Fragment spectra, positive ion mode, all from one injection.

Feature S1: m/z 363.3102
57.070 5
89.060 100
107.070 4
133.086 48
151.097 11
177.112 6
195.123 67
Tentatively 3,6,9,12-Tetraoxatetracosan-1-ol, CCCCCCCCCCCCOCCOCCOCCOCCO or a related isomer (C20H42O5, [M+H]+). Likely class: Organooxygen compounds. Confidence 0.50. Retention 6.7 min.
Peak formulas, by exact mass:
57.070 C4H9+
107.070 C4H11O3+
151.097 C6H15O4+
195.123 C8H19O5+
Chance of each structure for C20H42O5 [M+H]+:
3,6,9,12-Tetraoxatetracosan-1-ol, CCCCCCCCCCCCOCCOCCOCCOCCO, p=0.50
2-[2-[2-(2-dodecan-2-yloxyethoxy)ethoxy]ethoxy]ethanol, CCCCCCCCCCC(C)OCCOCCOCCOCCO, p=0.08
other, p=0.42

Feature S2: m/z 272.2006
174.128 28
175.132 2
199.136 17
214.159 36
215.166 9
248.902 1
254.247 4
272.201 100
Best ion formula, uncertain: C18H26NO+. Confidence 0.84. Retention 5.6 min.
Peak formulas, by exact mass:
174.128 C12H16N+ (C6H10O lost)
199.136 C14H17N+•
214.159 C15H20N+ (C3H6O lost)
272.201 C18H26NO+ precursor

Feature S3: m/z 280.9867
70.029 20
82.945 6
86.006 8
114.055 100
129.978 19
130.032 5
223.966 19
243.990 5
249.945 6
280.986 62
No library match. No formula scored well. Retention 4.7 min.

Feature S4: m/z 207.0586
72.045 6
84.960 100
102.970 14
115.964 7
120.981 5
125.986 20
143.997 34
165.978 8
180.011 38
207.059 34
Reads as calcium adduct ion (CaC6H16N2OCl+). Confidence 0.67. Retention 4.1 min.

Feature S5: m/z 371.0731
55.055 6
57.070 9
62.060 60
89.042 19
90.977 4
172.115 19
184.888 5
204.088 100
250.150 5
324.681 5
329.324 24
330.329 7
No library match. Tentative formulas, best first: C15H19N2O5S2+ (66% of fragment height). Retention 8.0 min.

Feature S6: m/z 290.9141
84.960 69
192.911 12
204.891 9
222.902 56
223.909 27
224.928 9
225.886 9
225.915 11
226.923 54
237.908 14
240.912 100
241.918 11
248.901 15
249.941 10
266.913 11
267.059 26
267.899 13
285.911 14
Reads as inorganic or metal-containing ion. Confidence 0.80. Retention 12.0 min.

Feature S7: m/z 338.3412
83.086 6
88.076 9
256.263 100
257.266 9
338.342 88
[M+H]+ of C22H43NO; probably N-cyclohexylhexadecanamide, CCCCCCCCCCCCCCCC(=O)NC1CCCCC1 or a near isomer. Likely class: Fatty Acyls. Confidence 0.74. Retention 8.9 min.
Peak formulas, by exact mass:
83.086 C6H11+
88.076 C4H10NO+
256.263 C16H34NO+ (C6H10 lost)
338.342 C22H44NO+ precursor
Chance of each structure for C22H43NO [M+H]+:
N-cyclohexylhexadecanamide, CCCCCCCCCCCCCCCC(=O)NC1CCCCC1, p=0.74
other, p=0.26

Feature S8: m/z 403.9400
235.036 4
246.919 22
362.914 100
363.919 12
Reads as inorganic or metal-containing ion. Confidence 0.80. Retention 6.7 min.

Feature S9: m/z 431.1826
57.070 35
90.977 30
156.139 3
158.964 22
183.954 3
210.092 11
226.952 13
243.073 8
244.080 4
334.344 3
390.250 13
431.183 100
Best ion formula, uncertain: C18H36N2NaO2S3+. This ion alone may not settle the call. Retention 8.2 min.

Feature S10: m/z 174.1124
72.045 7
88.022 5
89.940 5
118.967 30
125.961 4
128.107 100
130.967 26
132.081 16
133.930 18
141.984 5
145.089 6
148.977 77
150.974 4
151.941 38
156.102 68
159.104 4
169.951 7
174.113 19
C8H16NO3+; most likely C8H15NO3 as [M+H]+. No structure assigned. Retention 6.1 min.

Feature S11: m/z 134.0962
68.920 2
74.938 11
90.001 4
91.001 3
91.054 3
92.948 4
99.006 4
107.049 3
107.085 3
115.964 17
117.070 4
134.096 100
Ion formula C9H12N+; adduct and structure open. Retention 4.7 min.

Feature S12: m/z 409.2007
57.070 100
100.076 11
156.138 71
Tentatively S-(dibutylcarbamoyldisulfanyl) N,N-dibutylcarbamothioate, CCCCN(CCCC)C(=O)SSSC(=O)N(CCCC)CCCC (C18H36N2O2S3, [M+H]+). Confidence 0.66. Retention 8.2 min.
Peak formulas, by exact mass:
57.070 C4H9+
100.076 C5H10NO+
156.138 C9H18NO+
Chance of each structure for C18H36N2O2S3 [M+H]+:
S-(dibutylcarbamoyldisulfanyl) N,N-dibutylcarbamothioate, CCCCN(CCCC)C(=O)SSSC(=O)N(CCCC)CCCC, p=0.66
other, p=0.34

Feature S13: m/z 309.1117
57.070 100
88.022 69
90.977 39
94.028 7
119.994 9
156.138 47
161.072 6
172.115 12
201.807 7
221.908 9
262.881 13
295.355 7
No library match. Tentative formulas, best first: C11H21N2O6S+ (57% of fragment height). Retention 6.6 min.

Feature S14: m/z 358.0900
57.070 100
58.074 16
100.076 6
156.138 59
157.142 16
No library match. Tentative formulas, best first: C11H21NO10P+ (60% of fragment height). Retention 7.6 min.

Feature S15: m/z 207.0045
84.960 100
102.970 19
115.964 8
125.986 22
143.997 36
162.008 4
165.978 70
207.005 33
Reads as inorganic or metal-containing ion. Confidence 0.80. Retention 3.8 min.

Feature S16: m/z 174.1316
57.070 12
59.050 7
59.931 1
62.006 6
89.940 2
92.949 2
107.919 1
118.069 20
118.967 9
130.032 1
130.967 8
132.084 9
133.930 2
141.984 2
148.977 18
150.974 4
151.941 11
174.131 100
Best ion formula, uncertain: C9H20NS+. The call may need more than this one scan. Retention 5.6 min.

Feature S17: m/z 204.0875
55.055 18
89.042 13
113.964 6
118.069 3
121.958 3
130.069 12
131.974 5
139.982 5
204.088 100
Best ion formula, uncertain: C9H18NS2+. The call may need more than this one scan. Confidence 0.79. Retention 5.0 min.
Peak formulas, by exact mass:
55.055 C4H7+
89.042 C4H9S+
118.069 C5H12NS+ (C4H6S lost)
130.069 C6H12NS+ (C3H6S lost)
204.088 C9H18NS2+ precursor

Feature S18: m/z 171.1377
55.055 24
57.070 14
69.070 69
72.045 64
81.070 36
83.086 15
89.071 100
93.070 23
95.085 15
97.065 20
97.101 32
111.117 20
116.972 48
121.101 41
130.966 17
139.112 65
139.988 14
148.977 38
C10H19O2+; most likely C10H18O2 as [M+H]+. No structure assigned. Confidence 0.71. Retention 7.9 min.
Peak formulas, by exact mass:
55.055 C4H7+
57.070 C4H9+
69.070 C5H9+
81.070 C6H9+ (C4H10O2 lost)
83.086 C6H11+ (C4H8O2 lost)
93.070 C7H9+ (C3H10O2 lost)
95.085 C7H11+ (C3H8O2 lost)
97.065 C6H9O+ (C4H10O lost)
97.101 C7H13+ (C3H6O2 lost)
111.117 C8H15+ (C2H4O2 lost)
121.101 C9H13+ (CH6O2 lost)
139.112 C9H15O+ (CH4O lost)

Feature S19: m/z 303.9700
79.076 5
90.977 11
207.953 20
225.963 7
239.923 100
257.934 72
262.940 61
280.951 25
Reads as inorganic or metal-containing ion. Confidence 0.65. Retention 3.8 min.

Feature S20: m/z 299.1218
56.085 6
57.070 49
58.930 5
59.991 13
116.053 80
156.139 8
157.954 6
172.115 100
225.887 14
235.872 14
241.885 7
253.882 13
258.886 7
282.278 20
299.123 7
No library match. No formula scored well. Retention 6.1 min.

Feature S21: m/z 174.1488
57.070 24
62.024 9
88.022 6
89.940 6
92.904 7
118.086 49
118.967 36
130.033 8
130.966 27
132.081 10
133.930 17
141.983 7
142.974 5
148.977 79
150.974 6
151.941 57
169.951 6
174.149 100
C9H20NO2+; most likely C9H19NO2 as [M+H]+. No structure assigned. Retention 6.1 min.

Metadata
Acquired on: Q Exactive
Sample: run type: blank
Title: ONR Primary - Rat - fecal
